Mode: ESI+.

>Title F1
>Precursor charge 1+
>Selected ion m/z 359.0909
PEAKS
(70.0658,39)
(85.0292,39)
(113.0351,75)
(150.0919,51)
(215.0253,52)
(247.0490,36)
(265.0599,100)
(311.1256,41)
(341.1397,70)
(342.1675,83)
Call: By mass alone: 150.0919 C9H12NO+, 113.0351 C4H5N2O2+, 85.0292 C4H5O2+, 70.0658 C4H8N+. Commonly read as 70.0658 (proline immonium), though other structures fit. Eluted at 3.4 min.

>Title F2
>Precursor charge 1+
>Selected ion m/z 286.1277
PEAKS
(70.0660,8) (C4H8N+)
(81.0342,6) (C5H5O+)
(97.0289,7) (C5H5O2+)
(142.0871,7) (C7H12NO2+)
(206.0817,10) (C11H12NO3+ (loss of C2H8O3))
(240.1032,13)
(250.0722,7)
(268.0830,14)
(268.1194,33) (C13H18NO5+ (loss of H2O))
(286.1301,100) (C13H20NO6+ precursor)
Call: Tentative composition C13H20NO6+. A better scan would help confirm this. Eluted at 3.7 min.

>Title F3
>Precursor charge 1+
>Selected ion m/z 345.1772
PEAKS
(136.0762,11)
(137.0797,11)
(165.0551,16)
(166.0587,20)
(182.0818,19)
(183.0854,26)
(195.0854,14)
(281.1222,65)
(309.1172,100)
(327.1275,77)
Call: By mass alone: 136.0762 C8H10NO+. Eluted at 3.7 min.

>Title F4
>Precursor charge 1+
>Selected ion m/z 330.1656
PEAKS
(88.0764,29) (C4H10NO+)
(111.0446,45) (C6H7O2+)
(126.0553,43) (C6H8NO2+)
(130.0503,88) (C5H8NO3+)
(168.0656,26) (C8H10NO3+)
(180.0658,34) (C9H10NO3+)
(198.0758,29)
(226.0717,100) (C10H12NO5+)
(312.1454,85)
(330.1614,28)
Call: Tentative composition C14H24N3O6+. Another ion of the same compound would help confirm this. Eluted at 3.6 min.

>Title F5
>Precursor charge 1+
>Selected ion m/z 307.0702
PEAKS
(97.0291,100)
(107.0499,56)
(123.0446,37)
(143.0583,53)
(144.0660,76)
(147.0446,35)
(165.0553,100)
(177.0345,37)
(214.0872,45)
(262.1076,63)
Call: Ranked ion formulas (unconfirmed): C9H15N4O6S+ (79% of fragment height). By mass alone: 144.0660 C6H10NO3+, 123.0446 C7H7O2+, 107.0499 C7H7O+, 97.0291 C5H5O2+. Eluted at 3.7 min.

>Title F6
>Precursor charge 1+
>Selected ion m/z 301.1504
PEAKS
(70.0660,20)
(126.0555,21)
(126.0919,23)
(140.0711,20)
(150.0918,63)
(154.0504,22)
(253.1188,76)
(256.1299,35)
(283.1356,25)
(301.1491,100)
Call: Ranked ion formulas (unconfirmed): C12H21N4O5+ (91% of fragment height). Precursor loses CH3NO to 256.1299. By mass alone: 154.0504 C7H8NO3+, 140.0711 C7H10NO2+, 126.0919 C7H12NO+, 126.0555 C6H8NO2+, 70.0660 C4H8N+. Commonly read as 70.0660 (proline immonium), though other structures fit. Eluted at 3.3 min.

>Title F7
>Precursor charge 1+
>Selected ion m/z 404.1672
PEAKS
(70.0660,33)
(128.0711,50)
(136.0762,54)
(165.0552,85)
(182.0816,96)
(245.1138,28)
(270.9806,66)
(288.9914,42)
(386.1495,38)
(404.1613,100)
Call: By mass alone: 136.0762 C8H10NO+, 128.0711 C6H10NO2+, 70.0660 C4H8N+. Commonly read as 136.0762 (tyrosine immonium), 70.0660 (proline immonium), though other structures fit. Eluted at 3.7 min.

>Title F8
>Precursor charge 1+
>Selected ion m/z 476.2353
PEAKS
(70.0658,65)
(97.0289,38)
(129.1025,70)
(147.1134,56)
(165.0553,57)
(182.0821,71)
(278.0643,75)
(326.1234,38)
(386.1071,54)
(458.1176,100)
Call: By mass alone: 147.1134 C6H15N2O2+, 129.1025 C6H13N2O+, 97.0289 C5H5O2+, 70.0658 C4H8N+. Commonly read as 70.0658 (proline immonium), though other structures fit. Eluted at 3.7 min.

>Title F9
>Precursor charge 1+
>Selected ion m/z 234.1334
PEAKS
(86.0972,100) (C5H12N+)
(87.1004,79)
(97.0292,24) (C5H5O2+)
(110.0720,22)
(140.0347,15)
(156.0776,29)
(184.0974,43) (C9H14NO3+ (loss of CH6O2))
(216.0861,15)
(216.1241,36) (C10H18NO4+ (loss of H2O))
(234.1342,16) (C10H20NO5+ precursor)
Call: Ion C10H20NO5+, likely [M+H]+ of C10H19NO5; structure open. Class: Carboxylic acids and derivatives. Eluted at 3.5 min.

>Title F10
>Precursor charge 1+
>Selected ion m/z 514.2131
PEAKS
(73.0290,15) (C3H5O2+)
(85.0290,17) (C4H5O2+)
(97.0289,21) (C5H5O2+)
(115.0396,12) (C5H7O3+)
(186.1127,13) (C9H16NO3+)
(232.1186,100) (C10H18NO5+)
(364.1613,12) (C15H26NO9+)
(388.1831,56) (C14H30NO11+)
(496.2010,10)
(514.2057,45)
Call: Tentative composition C20H36NO14+. Eluted at 3.3 min.
Candidates for C20H35NO14 [M+H]+, with the chance of each: CC(=O)NC1C(O)OC(CO)C(OC2OC(C)C(O)C(O)C2O)C1OC1OC(CO)CC(O)C1O: 0.10 | CC(=O)NC1C(O)OC(CO)C(OC2OC(C)C(O)CC2O)C1OC1OC(CO)C(O)C(O)C1O: 0.09 | alpha-Fucp-(1->3)-[alpha-Fucp-(1->6)]-GlcpNAc, CC(=O)NC1C(O)OC(COC2OC(C)C(O)C(O)C2O)C(O)C1OC1OC(C)C(O)C(O)C1O: 0.06 | something else: 0.75

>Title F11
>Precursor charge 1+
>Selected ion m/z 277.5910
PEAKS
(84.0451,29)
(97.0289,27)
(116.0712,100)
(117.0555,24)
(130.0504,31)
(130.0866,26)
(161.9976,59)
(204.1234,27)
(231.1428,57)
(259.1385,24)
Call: Not annotated. Eluted at 3.8 min.

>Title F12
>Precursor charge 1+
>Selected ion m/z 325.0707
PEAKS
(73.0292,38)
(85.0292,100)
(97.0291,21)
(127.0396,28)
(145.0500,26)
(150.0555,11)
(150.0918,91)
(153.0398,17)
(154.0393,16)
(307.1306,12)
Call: By mass alone: 150.0918 C9H12NO+, 145.0500 C6H9O4+, 127.0396 C6H7O3+, 97.0291 C5H5O2+, 85.0292 C4H5O2+, 73.0292 C3H5O2+. Eluted at 3.3 min.

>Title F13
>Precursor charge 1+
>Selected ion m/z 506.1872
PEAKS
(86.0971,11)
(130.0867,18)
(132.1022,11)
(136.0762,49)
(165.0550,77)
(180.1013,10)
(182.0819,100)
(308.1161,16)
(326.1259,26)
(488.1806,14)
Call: Precursor loses C6H12O6 to 326.1259, C12H20O10 to 182.0819. By mass alone: 136.0762 C8H10NO+, 132.1022 C6H14NO2+, 130.0867 C6H12NO2+, 86.0971 C5H12N+. Commonly read as 136.0762 (tyrosine immonium), though other structures fit. Eluted at 3.6 min.

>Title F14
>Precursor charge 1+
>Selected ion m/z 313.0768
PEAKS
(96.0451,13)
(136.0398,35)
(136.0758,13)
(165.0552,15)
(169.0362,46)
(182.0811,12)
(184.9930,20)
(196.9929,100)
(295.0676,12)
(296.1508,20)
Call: Precursor loses H2O to 295.0676. By mass alone: 96.0451 C5H6NO+. Eluted at 3.7 min.

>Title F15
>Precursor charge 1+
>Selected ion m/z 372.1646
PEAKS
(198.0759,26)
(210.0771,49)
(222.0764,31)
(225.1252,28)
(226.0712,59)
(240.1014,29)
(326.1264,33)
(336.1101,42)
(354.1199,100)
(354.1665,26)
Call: Unknown. Eluted at 3.6 min.

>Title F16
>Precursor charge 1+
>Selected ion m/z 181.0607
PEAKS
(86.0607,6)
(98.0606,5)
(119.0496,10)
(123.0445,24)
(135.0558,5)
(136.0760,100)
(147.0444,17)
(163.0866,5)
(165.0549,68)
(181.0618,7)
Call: Tentative composition C8H9N2O3+. Much of the strong signal is not assigned to this ion. Eluted at 3.8 min.

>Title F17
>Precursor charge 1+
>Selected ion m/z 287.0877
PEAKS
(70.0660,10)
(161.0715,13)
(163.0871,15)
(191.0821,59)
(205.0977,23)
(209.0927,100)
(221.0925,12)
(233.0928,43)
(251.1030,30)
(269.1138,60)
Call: Reads as calcium adduct ion (CaC8H20N2O5Na+). Eluted at 3.4 min.

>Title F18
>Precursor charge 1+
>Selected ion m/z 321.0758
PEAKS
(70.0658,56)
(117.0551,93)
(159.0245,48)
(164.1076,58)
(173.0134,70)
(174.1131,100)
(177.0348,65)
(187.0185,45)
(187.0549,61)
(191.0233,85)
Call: Precursor loses C6H10O5 to 159.0245. By mass alone: 174.1131 C8H16NO3+, 164.1076 C10H14NO+, 117.0551 C5H9O3+, 70.0658 C4H8N+. Commonly read as 70.0658 (proline immonium), though other structures fit. Eluted at 3.8 min.

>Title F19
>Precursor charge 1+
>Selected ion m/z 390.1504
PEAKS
(70.0660,78) (C4H8N+)
(72.0816,67) (C4H10N+)
(128.0710,38) (C6H10NO2+)
(148.0613,43) (C5H10NO4+)
(150.0917,36) (C9H12NO+)
(216.1238,55) (C10H18NO4+)
(245.1139,83) (C10H17N2O5+)
(258.1097,48) (C10H16N3O5+)
(325.1407,100)
(372.1268,55)
Call: Tentative composition C15H24N3O9+. Eluted at 3.3 min.

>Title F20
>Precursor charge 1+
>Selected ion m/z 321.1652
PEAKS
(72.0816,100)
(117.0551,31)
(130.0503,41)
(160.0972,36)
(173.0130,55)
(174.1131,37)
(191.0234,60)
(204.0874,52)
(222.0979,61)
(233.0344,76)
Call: By mass alone: 174.1131 C8H16NO3+, 160.0972 C7H14NO3+, 130.0503 C5H8NO3+, 117.0551 C5H9O3+, 72.0816 C4H10N+. Eluted at 3.6 min.

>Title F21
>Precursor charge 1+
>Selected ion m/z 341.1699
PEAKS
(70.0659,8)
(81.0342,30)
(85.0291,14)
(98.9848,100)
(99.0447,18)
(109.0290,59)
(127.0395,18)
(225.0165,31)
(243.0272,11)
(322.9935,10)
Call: Tentative composition C16H25N2O6+. Another ion of the same compound would help confirm this. Eluted at 3.3 min.

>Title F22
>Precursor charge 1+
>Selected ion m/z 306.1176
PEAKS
(70.0660,9) (C4H8N+)
(84.0815,12) (C5H10N+)
(85.0291,10) (C4H5O2+)
(130.0867,100) (C6H12NO2+)
(131.0904,87)
(174.0764,12) (C7H12NO4+)
(198.0768,9) (C9H12NO4+)
(288.1082,17) (C12H18NO7+ (loss of H2O))
(288.1447,9)
(306.1179,9) (C12H20NO8+ precursor)
Call: Ion C12H20NO8+, likely [M+H]+ of C12H19NO8; structure open. Eluted at 3.4 min.

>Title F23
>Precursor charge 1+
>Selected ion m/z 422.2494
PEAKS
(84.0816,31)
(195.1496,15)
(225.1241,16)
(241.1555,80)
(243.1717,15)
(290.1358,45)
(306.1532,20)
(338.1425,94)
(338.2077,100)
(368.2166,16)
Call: Ion C18H36N3O8+, likely [M+H]+ of C18H35N3O8; structure open. Eluted at 3.5 min.

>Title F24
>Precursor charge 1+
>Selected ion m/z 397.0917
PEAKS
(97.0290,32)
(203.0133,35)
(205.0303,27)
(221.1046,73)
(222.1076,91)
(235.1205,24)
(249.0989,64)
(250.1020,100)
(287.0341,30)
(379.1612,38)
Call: By mass alone: 97.0290 C5H5O2+. Eluted at 3.4 min.

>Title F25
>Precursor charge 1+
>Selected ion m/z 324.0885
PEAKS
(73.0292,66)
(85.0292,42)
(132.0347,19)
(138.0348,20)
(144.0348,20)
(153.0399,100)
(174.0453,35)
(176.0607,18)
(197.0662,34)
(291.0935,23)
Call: By mass alone: 85.0292 C4H5O2+, 73.0292 C3H5O2+. Eluted at 3.3 min.

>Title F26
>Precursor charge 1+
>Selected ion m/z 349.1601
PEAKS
(70.0655,12) (C4H8N+)
(81.0341,20) (C5H5O+)
(97.0283,13) (C5H5O2+)
(109.0284,13) (C6H5O2+)
(187.1071,12)
(196.0271,11)
(214.0384,11)
(283.1279,12)
(313.1408,100) (C14H21N2O6+ (loss of 2 H2O))
(331.1500,11)
Call: Tentative composition C14H25N2O8+. Another ion of the same compound would help confirm this. Eluted at 3.8 min.

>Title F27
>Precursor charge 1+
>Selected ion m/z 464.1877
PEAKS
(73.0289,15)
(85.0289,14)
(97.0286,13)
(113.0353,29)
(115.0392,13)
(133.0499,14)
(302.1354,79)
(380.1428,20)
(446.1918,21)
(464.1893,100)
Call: Precursor loses C6H10O5 to 302.1354. By mass alone: 133.0499 C5H9O4+, 115.0392 C5H7O3+, 113.0353 C4H5N2O2+, 97.0286 C5H5O2+, 85.0289 C4H5O2+, 73.0289 C3H5O2+. Eluted at 3.4 min.

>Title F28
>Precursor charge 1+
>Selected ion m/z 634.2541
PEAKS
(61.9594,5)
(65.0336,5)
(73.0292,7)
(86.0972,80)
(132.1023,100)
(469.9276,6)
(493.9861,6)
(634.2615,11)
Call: Ranked ion formulas (unconfirmed): C24H44NO18+ (69% of fragment height). By mass alone: 132.1023 C6H14NO2+, 86.0972 C5H12N+, 73.0292 C3H5O2+. Commonly read as 86.0972 (leucine or isoleucine immonium), though other structures fit. Eluted at 3.6 min.

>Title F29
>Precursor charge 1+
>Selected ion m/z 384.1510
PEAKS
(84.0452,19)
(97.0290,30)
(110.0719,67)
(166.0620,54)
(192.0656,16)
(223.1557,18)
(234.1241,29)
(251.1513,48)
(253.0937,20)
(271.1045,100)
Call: Ranked ion formulas (unconfirmed): C15H22N5O7+ (97% of fragment height). By mass alone: 110.0719 C5H8N3+, 97.0290 C5H5O2+, 84.0452 C4H6NO+. Commonly read as 110.0719 (histidine immonium), 84.0452 (glutamate or glutamine fragment), though other structures fit. Eluted at 3.4 min.

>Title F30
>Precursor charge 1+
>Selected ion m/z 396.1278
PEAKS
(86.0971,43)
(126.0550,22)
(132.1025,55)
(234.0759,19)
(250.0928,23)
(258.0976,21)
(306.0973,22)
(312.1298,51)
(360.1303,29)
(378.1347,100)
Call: Precursor loses C6H10O5 to 234.0759. By mass alone: 132.1025 C6H14NO2+, 86.0971 C5H12N+. Commonly read as 86.0971 (leucine or isoleucine immonium), though other structures fit. Eluted at 3.6 min.

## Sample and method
Source given for the study: cereal vinegar sediment (food)
MS platform: Q Exactive HF-X
This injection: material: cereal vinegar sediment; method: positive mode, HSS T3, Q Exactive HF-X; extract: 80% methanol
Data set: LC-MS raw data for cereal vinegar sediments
